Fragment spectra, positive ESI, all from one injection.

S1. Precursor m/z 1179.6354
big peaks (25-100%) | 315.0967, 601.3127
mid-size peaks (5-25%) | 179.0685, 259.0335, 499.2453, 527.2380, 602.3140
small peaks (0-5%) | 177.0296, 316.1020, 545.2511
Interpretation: Tentative composition C56H102NaO20P2+. This ion alone may not settle the call. Much of the strong signal is not assigned to this ion. RT 304 s.

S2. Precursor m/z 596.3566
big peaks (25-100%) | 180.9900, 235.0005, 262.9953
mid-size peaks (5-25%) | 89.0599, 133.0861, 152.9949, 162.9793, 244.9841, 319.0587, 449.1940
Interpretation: C28H55NO10P+; most likely C28H51O10P as [M+NH4]+. No structure assigned. RT 304 s.
Ranked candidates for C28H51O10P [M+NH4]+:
  CCCCOC(=O)CC(C(=O)OCCCC)P(=O)(OCCCC)C(CC(=O)OCCCC)C(=O)OCCCC (in silico) (16%)
  other (84%)
Assigned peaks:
  89.0599: C4H9O2+
  133.0861: C6H13O3+
  152.9949: C3H6O5P+
  162.9793: C4H4O5P+
  180.9900: C4H6O6P+
  235.0005: C7H8O7P+
  244.9841: C8H6O7P+
  262.9953: C8H8O8P+

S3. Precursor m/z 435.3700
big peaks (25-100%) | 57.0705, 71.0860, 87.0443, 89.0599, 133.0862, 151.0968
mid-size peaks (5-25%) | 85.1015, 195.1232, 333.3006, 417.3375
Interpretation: Tentative composition C24H51O6+. RT 304 s.
Ranked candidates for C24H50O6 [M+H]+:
  CCCCCCCCCCCCCCOCCOCCOCCOCCOCCO (43%)
  other (57%)
Assigned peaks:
  57.0705: C4H9+
  71.0860: C5H11+
  85.1015: C6H13+
  87.0443: C4H7O2+
  151.0968: C6H15O4+
  195.1232: C8H19O5+
  333.3006: C19H41O4+

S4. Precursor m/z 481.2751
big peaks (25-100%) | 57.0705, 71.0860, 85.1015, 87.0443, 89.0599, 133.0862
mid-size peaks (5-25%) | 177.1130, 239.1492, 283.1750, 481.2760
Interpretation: Tentative composition C24H42NaO8+. This ion alone may not settle the call. RT 304 s.
Assigned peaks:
  57.0705: C4H9+
  71.0860: C5H11+
  85.1015: C6H13+
  87.0443: C4H7O2+
  89.0599: C4H9O2+
  133.0862: C6H13O3+
  177.1130: C8H17O4+
  239.1492: C10H23O6+
  283.1750: C12H27O7+
  481.2760: precursor

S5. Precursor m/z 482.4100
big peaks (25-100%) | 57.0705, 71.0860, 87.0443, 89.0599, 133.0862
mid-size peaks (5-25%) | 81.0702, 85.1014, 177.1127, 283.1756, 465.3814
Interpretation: By mass alone: 89.0599 C4H9O2+, 87.0443 C4H7O2+, 85.1014 C6H13+, 81.0702 C6H9+, 71.0860 C5H11+, 57.0705 C4H9+. No formula scored well. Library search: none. RT 304 s.

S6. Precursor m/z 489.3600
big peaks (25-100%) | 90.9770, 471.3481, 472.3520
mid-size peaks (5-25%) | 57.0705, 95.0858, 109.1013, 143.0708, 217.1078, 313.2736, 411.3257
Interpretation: C30H49O5+; most likely C30H48O5 as [M+H]+. No structure assigned. This scan alone may not settle the call. RT 305 s.
Assigned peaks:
  57.0705: C4H9+
  95.0858: C7H11+
  109.1013: C8H13+
  143.0708: C7H11O3+
  217.1078: C10H17O5+
  313.2736: C19H37O3+
  411.3257: C28H43O2+
  471.3481: C30H47O4+

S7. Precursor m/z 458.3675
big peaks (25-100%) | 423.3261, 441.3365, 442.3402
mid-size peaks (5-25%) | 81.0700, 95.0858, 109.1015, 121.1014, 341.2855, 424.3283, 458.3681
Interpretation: By mass alone: 121.1014 C9H13+, 109.1015 C8H13+, 95.0858 C7H11+, 81.0700 C6H9+. No formula scored well. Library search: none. RT 305 s.

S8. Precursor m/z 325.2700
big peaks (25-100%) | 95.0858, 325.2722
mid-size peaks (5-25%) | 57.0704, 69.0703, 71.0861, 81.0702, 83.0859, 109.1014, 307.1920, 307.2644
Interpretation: By mass alone: 109.1014 C8H13+, 95.0858 C7H11+, 83.0859 C6H11+, 81.0702 C6H9+, 71.0861 C5H11+, 69.0703 C5H9+, 57.0704 C4H9+. No formula scored well. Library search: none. RT 306 s.

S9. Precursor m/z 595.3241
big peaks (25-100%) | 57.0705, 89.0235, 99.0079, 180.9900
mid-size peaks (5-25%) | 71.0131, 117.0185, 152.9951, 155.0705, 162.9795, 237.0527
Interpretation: Tentative composition C28H52O11P+. RT 306 s.
Assigned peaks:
  57.0705: C4H9+
  71.0131: C3H3O2+
  89.0235: C3H5O3+
  99.0079: C4H3O3+
  117.0185: C4H5O4+
  152.9951: C3H6O5P+
  155.0705: C8H11O3+
  162.9795: C4H4O5P+
  180.9900: C4H6O6P+
  237.0527: C8H14O6P+

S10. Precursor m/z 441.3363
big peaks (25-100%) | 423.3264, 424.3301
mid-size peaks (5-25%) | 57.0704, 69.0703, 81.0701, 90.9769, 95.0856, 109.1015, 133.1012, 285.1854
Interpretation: C29H45O3+; most likely C29H44O3 as [M+H]+. No structure assigned. RT 306 s.
Assigned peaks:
  57.0704: C4H9+
  69.0703: C5H9+
  81.0701: C6H9+
  95.0856: C7H11+
  109.1015: C8H13+
  133.1012: C10H13+
  285.1854: C19H25O2+
  423.3264: C29H43O2+

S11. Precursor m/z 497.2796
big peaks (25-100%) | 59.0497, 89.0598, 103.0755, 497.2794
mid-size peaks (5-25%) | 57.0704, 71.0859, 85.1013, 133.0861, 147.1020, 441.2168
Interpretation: Composition C28H43NaO4P+; not identified further. This ion alone may not settle the call. RT 307 s.

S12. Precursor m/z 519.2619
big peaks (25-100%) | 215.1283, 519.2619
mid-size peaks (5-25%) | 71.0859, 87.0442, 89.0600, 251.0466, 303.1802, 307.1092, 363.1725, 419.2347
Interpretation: By mass alone: 89.0600 C4H9O2+, 87.0442 C4H7O2+, 71.0859 C5H11+. Tentative formulas, best first: C25H45O7P2+, score 0.10. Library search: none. RT 307 s.

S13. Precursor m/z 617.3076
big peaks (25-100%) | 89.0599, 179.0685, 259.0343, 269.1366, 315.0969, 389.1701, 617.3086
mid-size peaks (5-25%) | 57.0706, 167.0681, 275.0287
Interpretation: By mass alone: 89.0599 C4H9O2+, 57.0706 C4H9+. No formula scored well. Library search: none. RT 307 s.

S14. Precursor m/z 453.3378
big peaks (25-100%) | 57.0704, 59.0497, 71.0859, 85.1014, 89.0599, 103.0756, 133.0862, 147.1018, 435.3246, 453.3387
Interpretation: Composition C30H45O3+; not identified further. This scan alone may not settle the call. RT 308 s.
Assigned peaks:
  57.0704: C4H9+
  59.0497: C3H7O+
  71.0859: C5H11+
  85.1014: C6H13+
  103.0756: C5H11O2+
  147.1018: C7H15O3+
  435.3246: C30H43O2+
  453.3387: precursor

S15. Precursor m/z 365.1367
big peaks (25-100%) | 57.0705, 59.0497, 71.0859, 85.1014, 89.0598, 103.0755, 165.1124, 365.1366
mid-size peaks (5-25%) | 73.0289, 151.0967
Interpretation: Tentative composition C20H22NaO5+. This spectrum alone may not be enough to confirm it. RT 308 s.
Assigned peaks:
  57.0705: C4H9+
  59.0497: C3H7O+
  71.0859: C5H11+
  73.0289: C3H5O2+
  85.1014: C6H13+
  103.0755: C5H11O2+
  151.0967: C6H15O4+
  365.1366: precursor

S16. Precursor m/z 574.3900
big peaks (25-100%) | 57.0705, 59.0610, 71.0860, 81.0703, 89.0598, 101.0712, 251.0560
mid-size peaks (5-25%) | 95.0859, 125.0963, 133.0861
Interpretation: By mass alone: 101.0712 C4H9N2O+, 95.0859 C7H11+, 89.0598 C4H9O2+, 81.0703 C6H9+, 71.0860 C5H11+, 59.0610 C2H7N2+, 57.0705 C4H9+. No formula scored well. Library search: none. RT 308 s.

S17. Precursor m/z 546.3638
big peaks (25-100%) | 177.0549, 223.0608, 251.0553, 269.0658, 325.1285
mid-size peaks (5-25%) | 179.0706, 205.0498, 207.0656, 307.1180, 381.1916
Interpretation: C28H52NO9+; most likely C28H48O9 as [M+NH4]+. No structure assigned. RT 309 s.
Assigned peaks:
  177.0549: C10H9O3+
  179.0706: C10H11O3+
  205.0498: C11H9O4+
  207.0656: C11H11O4+
  223.0608: C11H11O5+
  251.0553: C12H11O6+
  269.0658: C12H13O7+

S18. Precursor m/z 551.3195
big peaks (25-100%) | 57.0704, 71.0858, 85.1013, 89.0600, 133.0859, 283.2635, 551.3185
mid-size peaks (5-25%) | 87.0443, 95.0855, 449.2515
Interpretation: Tentative composition C28H48NaO9+. This scan alone may not settle the call. RT 309 s.
Assigned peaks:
  57.0704: C4H9+
  71.0858: C5H11+
  85.1013: C6H13+
  87.0443: C4H7O2+
  89.0600: C4H9O2+
  95.0855: C7H11+
  133.0859: C6H13O3+
  283.2635: C18H35O2+
  551.3185: precursor

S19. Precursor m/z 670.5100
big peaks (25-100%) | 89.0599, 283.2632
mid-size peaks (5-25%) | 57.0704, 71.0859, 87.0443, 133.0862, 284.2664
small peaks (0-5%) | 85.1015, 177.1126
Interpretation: Likely CCCCCCCCCCCCCCCC(=O)OCCOCCOCCOCCOCCOCCOCCOCCOCCO or a close isomer (C34H68O11, [M+NH4]+). Class: Fatty Acyls. RT 310 s.
Ranked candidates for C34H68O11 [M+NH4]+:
  CCCCCCCCCCCCCCCC(=O)OCCOCCOCCOCCOCCOCCOCCOCCOCCO (74%)
  other (26%)
Assigned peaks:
  57.0704: C4H9+
  71.0859: C5H11+
  85.1015: C6H13+
  87.0443: C4H7O2+
  89.0599: C4H9O2+
  133.0862: C6H13O3+
  177.1126: C8H17O4+
  283.2632: C18H35O2+

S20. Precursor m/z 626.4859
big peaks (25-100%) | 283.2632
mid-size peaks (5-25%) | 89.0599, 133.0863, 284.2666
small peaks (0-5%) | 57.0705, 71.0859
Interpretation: Likely CCCCCCCCCCCCCCCC(=O)OCCOCCOCCOCCOCCOCCOCCOCCO or a close isomer (C32H64O10, [M+NH4]+). RT 310 s.
Ranked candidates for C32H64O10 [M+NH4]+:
  CCCCCCCCCCCCCCCC(=O)OCCOCCOCCOCCOCCOCCOCCOCCO (78%)
  other (22%)
Assigned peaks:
  89.0599: C4H9O2+
  133.0863: C6H13O3+
  283.2632: C18H35O2+

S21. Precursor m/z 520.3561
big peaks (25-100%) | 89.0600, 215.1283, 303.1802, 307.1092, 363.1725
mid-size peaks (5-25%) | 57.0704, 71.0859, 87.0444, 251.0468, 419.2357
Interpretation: By mass alone: 89.0600 C4H9O2+, 87.0444 C4H7O2+, 71.0859 C5H11+, 57.0704 C4H9+. No formula scored well. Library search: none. RT 310 s.

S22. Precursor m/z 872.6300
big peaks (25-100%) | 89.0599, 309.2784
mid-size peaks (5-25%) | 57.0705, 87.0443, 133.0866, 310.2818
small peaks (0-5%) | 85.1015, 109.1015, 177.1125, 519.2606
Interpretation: C44H90NO15+; most likely C44H86O15 as [M+NH4]+. No structure assigned. RT 311 s.
Ranked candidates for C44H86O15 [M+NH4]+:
  CCCCCCCCC=CCCCCCCCC(=O)OCCOCCOCCOCCOCCOCCOCCOCCOCCOCCOCCOCCOCCO (in silico) (20%)
  other (80%)
Assigned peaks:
  57.0705: C4H9+
  85.1015: C6H13+
  87.0443: C4H7O2+
  89.0599: C4H9O2+
  133.0866: C6H13O3+
  309.2784: C20H37O2+

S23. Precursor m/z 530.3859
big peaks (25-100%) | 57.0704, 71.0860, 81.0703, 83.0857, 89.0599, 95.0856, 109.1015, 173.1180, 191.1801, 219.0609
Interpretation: By mass alone: 173.1180 C9H17O3+, 109.1015 C8H13+, 95.0856 C7H11+, 89.0599 C4H9O2+, 83.0857 C6H11+, 81.0703 C6H9+, 71.0860 C5H11+, 57.0704 C4H9+. No formula scored well. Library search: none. RT 312 s.

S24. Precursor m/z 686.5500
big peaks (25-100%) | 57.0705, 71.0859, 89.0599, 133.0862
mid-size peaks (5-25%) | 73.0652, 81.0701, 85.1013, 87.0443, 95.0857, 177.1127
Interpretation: By mass alone: 95.0857 C7H11+, 89.0599 C4H9O2+, 87.0443 C4H7O2+, 85.1013 C6H13+, 81.0701 C6H9+, 71.0859 C5H11+, 57.0705 C4H9+. No formula scored well. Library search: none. RT 312 s.

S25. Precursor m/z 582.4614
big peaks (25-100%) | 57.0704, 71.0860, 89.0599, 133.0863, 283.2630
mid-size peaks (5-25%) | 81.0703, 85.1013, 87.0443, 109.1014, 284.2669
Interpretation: [M+NH4]+ of C30H60O9; a weak lead is CCCCCCCCCCCCCCCC(=O)OCCOCCOCCOCCOCCOCCOCCO or something close to it. RT 312 s.
Ranked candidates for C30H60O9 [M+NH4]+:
  CCCCCCCCCCCCCCCC(=O)OCCOCCOCCOCCOCCOCCOCCO (68%)
  other (32%)
Assigned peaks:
  57.0704: C4H9+
  71.0860: C5H11+
  81.0703: C6H9+
  85.1013: C6H13+
  87.0443: C4H7O2+
  89.0599: C4H9O2+
  109.1014: C8H13+
  133.0863: C6H13O3+
  283.2630: C18H35O2+

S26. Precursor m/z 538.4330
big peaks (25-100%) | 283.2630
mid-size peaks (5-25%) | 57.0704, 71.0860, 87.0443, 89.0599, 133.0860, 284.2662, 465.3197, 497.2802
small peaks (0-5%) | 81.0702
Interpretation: [M+NH4]+ of C28H56O8; a weak lead is CCCCCCCCCCCCCCCC(=O)OCCOCCOCCOCCOCCOCCO or something close to it. RT 313 s.
Ranked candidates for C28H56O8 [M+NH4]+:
  CCCCCCCCCCCCCCCC(=O)OCCOCCOCCOCCOCCOCCO (58%)
  other (42%)
Assigned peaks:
  57.0704: C4H9+
  71.0860: C5H11+
  81.0702: C6H9+
  87.0443: C4H7O2+
  283.2630: C18H35O2+

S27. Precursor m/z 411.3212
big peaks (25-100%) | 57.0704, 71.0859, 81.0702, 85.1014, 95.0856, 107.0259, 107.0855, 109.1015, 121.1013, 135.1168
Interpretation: By mass alone: 135.1168 C10H15+, 121.1013 C9H13+, 109.1015 C8H13+, 107.0855 C8H11+, 95.0856 C7H11+, 85.1014 C6H13+, 81.0702 C6H9+, 71.0859 C5H11+, 57.0704 C4H9+. No formula scored well. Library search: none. RT 313 s.

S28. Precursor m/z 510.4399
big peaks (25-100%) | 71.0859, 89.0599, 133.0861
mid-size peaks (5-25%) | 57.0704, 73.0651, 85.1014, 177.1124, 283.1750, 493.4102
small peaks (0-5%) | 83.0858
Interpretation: [M+NH4]+ of C27H56O7; a weak lead is CCCCCCCCCCCCCCCOCCOCCOCCOCCOCCOCCO or something close to it. RT 313 s.
Ranked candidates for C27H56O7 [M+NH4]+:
  CCCCCCCCCCCCCCCOCCOCCOCCOCCOCCOCCO (64%)
  other (36%)
Assigned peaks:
  57.0704: C4H9+
  71.0859: C5H11+
  73.0651: C4H9O+
  83.0858: C6H11+
  85.1014: C6H13+
  283.1750: C12H27O7+
  493.4102: C27H57O7+

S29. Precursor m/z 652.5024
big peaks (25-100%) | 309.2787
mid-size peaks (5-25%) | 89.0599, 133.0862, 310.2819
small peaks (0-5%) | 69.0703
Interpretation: [M+NH4]+ of C34H66O10; a weak lead is CCCCCCCCC=CCCCCCCCC(=O)OCCOCCOCCOCCOCCOCCOCCOCCO or something close to it. Class: Fatty Acyls. RT 314 s.
Ranked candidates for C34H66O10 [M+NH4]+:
  CCCCCCCCC=CCCCCCCCC(=O)OCCOCCOCCOCCOCCOCCOCCOCCO (59%)
  other (41%)
Assigned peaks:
  309.2787: C20H37O2+

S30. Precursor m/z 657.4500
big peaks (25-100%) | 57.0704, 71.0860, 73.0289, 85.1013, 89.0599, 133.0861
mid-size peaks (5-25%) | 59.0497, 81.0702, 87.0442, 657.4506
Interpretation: C34H66NaO10+; most likely C34H66O10 as [M+Na]+. No structure assigned. Class: Fatty Acyls. This ion alone may not settle the call. RT 315 s.
Assigned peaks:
  57.0704: C4H9+
  59.0497: C3H7O+
  71.0860: C5H11+
  73.0289: C3H5O2+
  81.0702: C6H9+
  85.1013: C6H13+
  87.0442: C4H7O2+
  657.4506: precursor

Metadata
Organism or sample type: Homo sapiens
Mass spectrometer: Q Exactive
Material: arm skin swab
Extract: ethanol-water (9:1)
Time: day 3
Method: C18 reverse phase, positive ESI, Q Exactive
